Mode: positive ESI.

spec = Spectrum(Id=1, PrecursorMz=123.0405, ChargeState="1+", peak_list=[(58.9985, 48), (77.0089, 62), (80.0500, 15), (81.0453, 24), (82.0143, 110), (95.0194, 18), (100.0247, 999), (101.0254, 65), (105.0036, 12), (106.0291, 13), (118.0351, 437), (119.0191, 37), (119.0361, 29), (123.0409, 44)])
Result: Reads as magnesium adduct ion (MgC4H7N2O+). (p = 0.89). Observed at 15 s.

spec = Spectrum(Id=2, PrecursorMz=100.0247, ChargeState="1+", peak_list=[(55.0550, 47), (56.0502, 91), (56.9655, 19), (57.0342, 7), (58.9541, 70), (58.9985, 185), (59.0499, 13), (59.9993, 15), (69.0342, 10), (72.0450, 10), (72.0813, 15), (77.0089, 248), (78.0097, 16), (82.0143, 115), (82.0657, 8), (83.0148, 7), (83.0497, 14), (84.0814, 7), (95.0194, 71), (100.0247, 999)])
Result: Reads as magnesium adduct ion (MgC2H6NO2+). (p = 0.58). Observed at 15 s.

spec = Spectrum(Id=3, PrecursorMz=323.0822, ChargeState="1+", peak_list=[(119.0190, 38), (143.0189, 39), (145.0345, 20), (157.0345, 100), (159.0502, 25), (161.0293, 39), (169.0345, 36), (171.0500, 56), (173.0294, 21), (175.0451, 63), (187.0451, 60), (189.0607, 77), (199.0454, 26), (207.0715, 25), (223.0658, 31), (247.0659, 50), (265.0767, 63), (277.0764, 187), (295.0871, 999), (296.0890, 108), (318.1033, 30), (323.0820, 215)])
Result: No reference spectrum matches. No formula scored well. Mass differences fit CO to 295.0871, CH2O2 to 277.0764. Observed at 17 s.

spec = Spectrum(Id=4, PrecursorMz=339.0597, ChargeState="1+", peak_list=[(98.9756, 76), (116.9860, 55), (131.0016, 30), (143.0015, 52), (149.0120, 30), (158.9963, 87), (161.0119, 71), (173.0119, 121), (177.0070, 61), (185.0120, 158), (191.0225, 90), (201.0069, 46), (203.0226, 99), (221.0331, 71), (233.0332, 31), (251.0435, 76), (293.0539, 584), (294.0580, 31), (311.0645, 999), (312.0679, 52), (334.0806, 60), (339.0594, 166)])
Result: Reads as metal adduct ion. (p = 0.72). Observed at 17 s.

spec = Spectrum(Id=5, PrecursorMz=171.1491, ChargeState="1+", peak_list=[(70.0657, 49, "C4H8N+ loss of C5H11NO"), (72.0450, 23), (72.0814, 23), (84.0448, 10), (84.0812, 16), (96.0685, 22), (97.0765, 11), (100.0760, 999, "C5H10NO+ loss of C4H9N"), (101.0793, 32), (107.0011, 20), (109.0764, 13), (112.0870, 31), (112.1123, 13), (125.0709, 132), (126.0914, 19), (142.0975, 17), (146.9964, 10), (152.0704, 21), (154.0863, 11), (171.1489, 498, "C9H19N2O+ (precursor)")])
Result: Likely formula C9H18N2O ([M+H]+, ion C9H19N2O+). (p = 0.73). Observed at 20 s.
Chance of each structure for C9H18N2O [M+H]+: N-(3-pyrrolidin-1-ylpropyl)acetamide, CC(=O)NCCCN1CCCC1 (in silico): 11%; not listed: 89%

spec = Spectrum(Id=6, PrecursorMz=168.1129, ChargeState="1+", peak_list=[(55.0186, 32), (86.9931, 97), (96.0447, 108, "C5H6NO+ loss of C3H8N2"), (105.0035, 681), (109.0762, 999, "C6H9N2+ loss of C2H5NO"), (119.0186, 33), (122.0601, 41, "C7H8NO+ loss of CH6N2"), (123.0139, 258), (123.0917, 271, "C7H11N2+ loss of CH3NO"), (124.0394, 83), (126.0550, 57), (126.1026, 231, "C6H12N3+ loss of C2H2O"), (128.0190, 39), (131.0189, 78), (138.0548, 140), (150.0183, 45), (150.0549, 106), (150.1024, 130, "C8H12N3+ loss of H2O"), (152.0704, 96), (156.0359, 68), (159.0138, 60), (168.1120, 347, "C8H14N3O+ (precursor)")])
Result: Likely formula C8H13N3O ([M+H]+, ion C8H14N3O+). (p = 0.89). Observed at 21 s.
Chance of each structure for C8H13N3O [M+H]+: CC(=O)N(C)CCc1c[nH]cn1 (in silico): 22%; not listed: 78%

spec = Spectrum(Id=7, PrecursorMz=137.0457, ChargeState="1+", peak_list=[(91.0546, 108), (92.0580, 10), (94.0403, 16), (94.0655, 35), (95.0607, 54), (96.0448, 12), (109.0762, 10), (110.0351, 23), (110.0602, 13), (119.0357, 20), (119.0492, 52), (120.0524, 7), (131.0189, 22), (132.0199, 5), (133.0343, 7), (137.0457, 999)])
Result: Ion formula C5H5N4O+; adduct and structure open. Observed at 21 s.

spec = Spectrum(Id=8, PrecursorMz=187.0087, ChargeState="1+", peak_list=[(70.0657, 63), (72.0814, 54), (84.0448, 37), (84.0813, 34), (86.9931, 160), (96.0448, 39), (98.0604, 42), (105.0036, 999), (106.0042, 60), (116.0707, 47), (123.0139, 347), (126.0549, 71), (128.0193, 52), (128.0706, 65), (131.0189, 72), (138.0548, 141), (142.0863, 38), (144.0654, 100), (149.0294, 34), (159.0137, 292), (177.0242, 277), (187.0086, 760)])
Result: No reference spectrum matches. No formula scored well. Mass differences fit CO to 159.0137. Observed at 22 s.

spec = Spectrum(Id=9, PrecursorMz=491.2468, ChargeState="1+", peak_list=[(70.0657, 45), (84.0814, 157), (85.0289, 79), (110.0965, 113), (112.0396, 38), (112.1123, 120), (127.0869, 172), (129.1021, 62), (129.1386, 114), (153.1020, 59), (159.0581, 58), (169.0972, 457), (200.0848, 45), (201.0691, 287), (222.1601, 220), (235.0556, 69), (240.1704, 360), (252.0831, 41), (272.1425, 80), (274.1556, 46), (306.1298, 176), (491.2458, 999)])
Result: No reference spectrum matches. No formula scored well. By mass alone: 169.0972 C8H13N2O2+, 153.1020 C8H13N2O+, 129.1386 C7H17N2+, 129.1021 C6H13N2O+, 127.0869 C6H11N2O+, 112.1123 C7H14N+, 112.0396 C5H6NO2+, 110.0965 C7H12N+, 85.0289 C4H5O2+, 84.0814 C5H10N+, 70.0657 C4H8N+. Often a marker: 84.0814 (lysine or pipecolate immonium); isomers are possible. Observed at 22 s.

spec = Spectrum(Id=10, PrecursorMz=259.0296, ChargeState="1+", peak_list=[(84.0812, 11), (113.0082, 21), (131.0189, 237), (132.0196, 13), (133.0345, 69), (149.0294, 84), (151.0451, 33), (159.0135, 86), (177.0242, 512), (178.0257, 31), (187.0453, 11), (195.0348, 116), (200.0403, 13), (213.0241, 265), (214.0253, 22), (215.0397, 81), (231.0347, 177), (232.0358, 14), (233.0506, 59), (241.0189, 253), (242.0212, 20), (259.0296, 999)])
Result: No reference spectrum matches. Candidate ion formulas, none certain: C10H12ClN2O2S+ 0.82; C9H12N2O3PS+ 0.18. If right, neutral C10H11ClN2O2S, [M+H]+. Assuming C10H12ClN2O2S+: assigned ions: 241.0189 C10H10ClN2OS+, 231.0347 C9H12ClN2OS+, 215.0397 C9H12ClN2S+, 213.0241 C9H10ClN2S+, 177.0242 C6H10ClN2S+. Mass differences fit H2O to 241.0189, CO to 231.0347, CO2 to 215.0397, CH2O2 to 213.0241. Observed at 22 s.

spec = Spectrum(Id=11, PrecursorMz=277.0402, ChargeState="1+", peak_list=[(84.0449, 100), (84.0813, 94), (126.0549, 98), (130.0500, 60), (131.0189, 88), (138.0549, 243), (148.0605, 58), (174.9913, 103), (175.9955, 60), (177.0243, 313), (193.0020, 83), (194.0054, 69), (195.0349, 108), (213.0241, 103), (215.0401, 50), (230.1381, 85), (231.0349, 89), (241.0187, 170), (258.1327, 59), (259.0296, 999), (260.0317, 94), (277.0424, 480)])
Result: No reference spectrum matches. Candidate ion formulas, none certain: C10H14ClN2O3S+ 0.17; C9H14N2O4PS+ 0.15. Mass differences fit H2O to 259.0296, 2 H2O to 241.0187, CH2O2 + H2O to 213.0241. By mass alone: 84.0449 C4H6NO+. Observed at 22 s.

spec = Spectrum(Id=12, PrecursorMz=182.0811, ChargeState="1+", peak_list=[(69.0342, 39), (87.0445, 61, "C4H7O2+ loss of C5H5NO"), (91.0546, 82, "C7H7+ benzyl/tropylium"), (96.0448, 72, "C5H6NO+ loss of C4H6O2"), (100.0247, 162), (118.0351, 78), (119.0493, 242, "C8H7O+ loss of CH5NO2"), (123.0442, 408, "C7H7O2+ loss of C2H5NO"), (131.0189, 452), (133.0345, 48), (136.0756, 999, "C8H10NO+ tyrosine immonium"), (137.0793, 40), (137.1071, 45), (147.0439, 197, "C9H7O2+ loss of H2O + NH3"), (149.0294, 225), (154.0348, 737), (155.0364, 64), (156.0502, 62), (165.0544, 407, "C9H9O3+ loss of NH3"), (172.0453, 236), (177.0243, 271), (182.0809, 90, "C9H12NO3+ (precursor)")])
Result: [M+H]+ of C9H11NO3, probably Tyrosine, NC(Cc1ccc(O)cc1)C(=O)O. Class: Carboxylic acids and derivatives. (p = 0.81). Observed at 23 s.
Chance of each structure for C9H11NO3 [M+H]+: Tyrosine, NC(Cc1ccc(O)cc1)C(=O)O: 81%; not listed: 19%

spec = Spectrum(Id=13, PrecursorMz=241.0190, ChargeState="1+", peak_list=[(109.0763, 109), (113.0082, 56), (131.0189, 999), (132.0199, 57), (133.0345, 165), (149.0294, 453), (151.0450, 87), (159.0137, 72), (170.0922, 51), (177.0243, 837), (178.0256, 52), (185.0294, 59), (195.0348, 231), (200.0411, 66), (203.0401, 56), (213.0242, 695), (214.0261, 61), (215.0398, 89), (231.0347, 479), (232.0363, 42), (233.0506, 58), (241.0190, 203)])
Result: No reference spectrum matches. No formula scored well. Mass differences fit CO to 213.0242. Observed at 23 s.

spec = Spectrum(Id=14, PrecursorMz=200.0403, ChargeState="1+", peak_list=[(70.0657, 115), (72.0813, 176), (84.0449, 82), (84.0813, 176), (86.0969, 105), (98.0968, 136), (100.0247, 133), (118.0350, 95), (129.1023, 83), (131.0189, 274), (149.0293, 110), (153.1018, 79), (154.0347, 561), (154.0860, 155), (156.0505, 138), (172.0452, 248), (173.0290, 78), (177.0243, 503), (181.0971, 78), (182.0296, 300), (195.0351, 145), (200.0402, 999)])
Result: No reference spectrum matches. No formula scored well. Mass differences fit H2O to 182.0296, CO to 172.0452, CO2 to 156.0505, CH2O2 to 154.0347. Observed at 23 s.

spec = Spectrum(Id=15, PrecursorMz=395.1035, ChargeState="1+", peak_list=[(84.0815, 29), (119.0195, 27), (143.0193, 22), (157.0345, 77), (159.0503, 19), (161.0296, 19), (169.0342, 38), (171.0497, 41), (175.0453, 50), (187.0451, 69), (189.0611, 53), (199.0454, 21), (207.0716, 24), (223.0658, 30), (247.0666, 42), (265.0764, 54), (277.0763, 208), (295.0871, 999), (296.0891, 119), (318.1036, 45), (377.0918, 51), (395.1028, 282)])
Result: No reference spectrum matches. Candidate ion formulas, none certain: C19H18F3N2O2S+ 0.63. If right, neutral C19H17F3N2O2S, [M+H]+. Assuming C19H18F3N2O2S+: fragment formulas: 377.0918 C19H16F3N2OS+, 295.0871 C17H12FN2O2+, 277.0763 C17H10FN2O+, 265.0764 C16H10FN2O+, 247.0666 C16H8FN2+. Observed at 23 s.

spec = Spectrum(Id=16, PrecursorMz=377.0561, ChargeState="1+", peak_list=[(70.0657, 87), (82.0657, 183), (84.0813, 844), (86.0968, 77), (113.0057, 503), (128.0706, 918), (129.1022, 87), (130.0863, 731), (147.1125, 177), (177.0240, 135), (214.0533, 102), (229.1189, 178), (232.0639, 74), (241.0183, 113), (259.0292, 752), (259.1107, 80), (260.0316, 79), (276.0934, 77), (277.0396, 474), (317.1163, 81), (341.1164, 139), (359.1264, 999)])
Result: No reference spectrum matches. No formula scored well. By mass alone: 147.1125 C6H15N2O2+, 130.0863 C6H12NO2+, 129.1022 C6H13N2O+, 128.0706 C6H10NO2+, 86.0968 C5H12N+, 84.0813 C5H10N+, 82.0657 C5H8N+, 70.0657 C4H8N+. Often a marker: 84.0813 (lysine or pipecolate immonium); isomers are possible. Observed at 23 s.

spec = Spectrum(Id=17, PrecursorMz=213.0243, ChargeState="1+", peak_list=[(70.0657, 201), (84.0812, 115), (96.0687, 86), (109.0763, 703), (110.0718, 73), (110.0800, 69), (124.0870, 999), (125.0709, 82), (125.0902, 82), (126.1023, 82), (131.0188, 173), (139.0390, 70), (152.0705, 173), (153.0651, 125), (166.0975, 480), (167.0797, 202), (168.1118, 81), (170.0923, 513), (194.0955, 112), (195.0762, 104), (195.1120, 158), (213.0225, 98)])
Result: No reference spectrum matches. No formula scored well. Observed at 24 s.

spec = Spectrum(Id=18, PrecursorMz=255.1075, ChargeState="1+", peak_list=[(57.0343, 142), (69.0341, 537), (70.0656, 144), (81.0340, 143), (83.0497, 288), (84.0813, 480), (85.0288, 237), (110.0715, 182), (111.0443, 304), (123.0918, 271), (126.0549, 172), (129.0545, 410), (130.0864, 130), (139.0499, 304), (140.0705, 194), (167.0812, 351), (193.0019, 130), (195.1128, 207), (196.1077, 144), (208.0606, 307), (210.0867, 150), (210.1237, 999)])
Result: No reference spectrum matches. No formula scored well. Mass differences fit CH3NO to 210.0867. By mass alone: 140.0705 C7H10NO2+, 139.0499 C6H7N2O2+, 130.0864 C6H12NO2+, 126.0549 C6H8NO2+, 123.0918 C7H11N2+, 110.0715 C5H8N3+, 84.0813 C5H10N+, 83.0497 C5H7O+, 70.0656 C4H8N+, 69.0341 C4H5O+. Often a marker: 110.0715 (histidine immonium), 84.0813 (lysine or pipecolate immonium); isomers are possible. Observed at 24 s.

spec = Spectrum(Id=19, PrecursorMz=434.1888, ChargeState="1+", peak_list=[(70.0657, 53, "C4H8N+"), (72.0814, 179, "C4H10N+"), (84.0812, 31, "C5H10N+"), (112.0396, 38, "C5H6NO2+"), (112.1124, 38, "C7H14N+"), (127.0866, 126, "C6H11N2O+"), (151.0866, 29, "C8H11N2O+"), (159.0585, 39, "C6H11N2OS+"), (169.0970, 350, "C8H13N2O2+"), (183.1127, 45, "C9H15N2O2+"), (201.0690, 225), (235.0565, 38, "C8H15N2O2S2+ loss of C9H17N3O2"), (240.1702, 41, "C12H22N3O2+ loss of C5H10N2O2S2"), (257.1966, 45, "C12H25N4O2+ loss of C5H7NO2S2"), (266.0989, 28, "C9H20N3O2S2+ loss of C8H12N2O2"), (272.1423, 46, "C12H22N3O2S+ loss of C5H10N2O2S"), (306.1299, 60, "C12H24N3O2S2+ loss of C5H8N2O2"), (323.1566, 125, "C12H27N4O2S2+ loss of C5H5NO2"), (374.1675, 34, "C15H28N5O2S2+ loss of C2H4O2"), (392.1777, 50, "C15H30N5O3S2+ loss of C2H2O"), (416.1780, 70, "C17H30N5O3S2+ loss of H2O"), (434.1885, 999, "C17H32N5O4S2+ (precursor)")])
Result: Likely formula C17H31N5O4S2 ([M+H]+, ion C17H32N5O4S2+). Class: Carboxylic acids and derivatives. (p = 0.87). Observed at 24 s.

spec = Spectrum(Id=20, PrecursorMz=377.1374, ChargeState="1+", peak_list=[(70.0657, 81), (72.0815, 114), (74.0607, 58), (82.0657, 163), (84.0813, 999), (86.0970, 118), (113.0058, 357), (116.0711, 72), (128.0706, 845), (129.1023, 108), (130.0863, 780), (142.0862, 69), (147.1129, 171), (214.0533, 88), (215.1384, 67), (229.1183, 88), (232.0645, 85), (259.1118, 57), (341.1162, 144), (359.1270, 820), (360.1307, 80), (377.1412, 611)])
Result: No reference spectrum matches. Candidate ion formulas, none certain: C15H25N2O7S+ 0.75; C18H22ClN4O3+ 0.15. If right, neutral C15H24N2O7S, [M+H]+. Assuming C15H25N2O7S+: assigned ions: 359.1270 C15H23N2O6S+, 341.1162 C15H21N2O5S+, 259.1118 C11H19N2O3S+, 232.0645 C9H14NO4S+, 229.1183 C10H17N2O4+, 215.1384 C10H19N2O3+, 214.0533 C9H12NO3S+, 147.1129 C6H15N2O2+, 142.0862 C7H12NO2+, 130.0863 C6H12NO2+, 129.1023 C6H13N2O+, 128.0706 C6H10NO2+, 116.0711 C5H10NO2+, 113.0058 C5H5OS+, 86.0970 C5H12N+, 84.0813 C5H10N+, 82.0657 C5H8N+, 74.0607 C3H8NO+, 72.0815 C4H10N+, 70.0657 C4H8N+. Mass differences fit H2O to 359.1270, 2 H2O to 341.1162. Observed at 26 s.

spec = Spectrum(Id=21, PrecursorMz=209.1284, ChargeState="1+", peak_list=[(55.0551, 127, "C4H7+ loss of C7H10N2O2"), (70.0658, 85, "C4H8N+ loss of C7H9NO2"), (83.0496, 105, "C5H7O+ loss of C6H10N2O"), (84.0448, 60, "C4H6NO+ loss of C7H11NO"), (84.0813, 108, "C5H10N+ loss of C6H7NO2"), (86.0969, 65, "C5H12N+ loss of C6H5NO2"), (87.0445, 999, "C4H7O2+ loss of C7H10N2"), (101.0600, 301, "C5H9O2+ loss of C6H8N2"), (109.0762, 219, "C6H9N2+ loss of C5H8O2"), (110.0603, 182, "C6H8NO+ loss of C5H9NO"), (122.0602, 84, "C7H8NO+ loss of C4H9NO"), (123.0918, 879, "C7H11N2+ loss of C4H6O2"), (137.1075, 53, "C8H13N2+ loss of C3H4O2"), (148.1123, 57, "C10H14N+ loss of CH3NO2"), (150.0550, 162, "C8H8NO2+ loss of C3H9N"), (151.0863, 65, "C8H11N2O+ loss of C3H6O"), (164.0706, 214, "C9H10NO2+ loss of C2H7N"), (166.0860, 64, "C9H12NO2+ loss of C2H5N"), (182.0669, 192), (182.0815, 124), (192.0651, 114), (209.1284, 987, "C11H17N2O2+ (precursor)")])
Result: Best ion formula, uncertain: C11H17N2O2+. (p = 0.78). Observed at 27 s.

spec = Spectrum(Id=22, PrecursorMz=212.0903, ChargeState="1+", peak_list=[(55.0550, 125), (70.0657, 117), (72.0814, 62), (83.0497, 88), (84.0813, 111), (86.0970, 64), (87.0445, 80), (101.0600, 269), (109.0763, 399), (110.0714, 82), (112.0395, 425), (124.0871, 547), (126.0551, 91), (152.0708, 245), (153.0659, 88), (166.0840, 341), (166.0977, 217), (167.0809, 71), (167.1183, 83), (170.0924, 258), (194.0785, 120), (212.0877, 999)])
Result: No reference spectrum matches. No formula scored well. Mass differences fit CH2O2 to 166.0840. By mass alone: 170.0924 C7H12N3O2+, 166.0977 C8H12N3O+, 153.0659 C7H9N2O2+, 152.0708 C8H10NO2+, 126.0551 C6H8NO2+, 112.0395 C5H6NO2+, 110.0714 C5H8N3+, 109.0763 C6H9N2+, 101.0600 C5H9O2+, 87.0445 C4H7O2+, 86.0970 C5H12N+, 84.0813 C5H10N+, 83.0497 C5H7O+, 72.0814 C4H10N+, 70.0657 C4H8N+. Often a marker: 110.0714 (histidine immonium), 84.0813 (lysine or pipecolate immonium), 70.0657 (proline immonium); isomers are possible. Observed at 27 s.

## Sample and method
Source: Rattus norvegicus
Instrument: Q Exactive
Run details: method: C18 reverse phase, positive mode, Q Exactive; extract: methanol-water methanol-water (1:1); treatment: prebiotic diet (GOS and polydextrose); latitude and longitude as deposited: 42.06 N, 87.67 W; time: time point 2; material: feces; strain: Sprague Dawley
Title: ONR Primary - Stool and Plasma
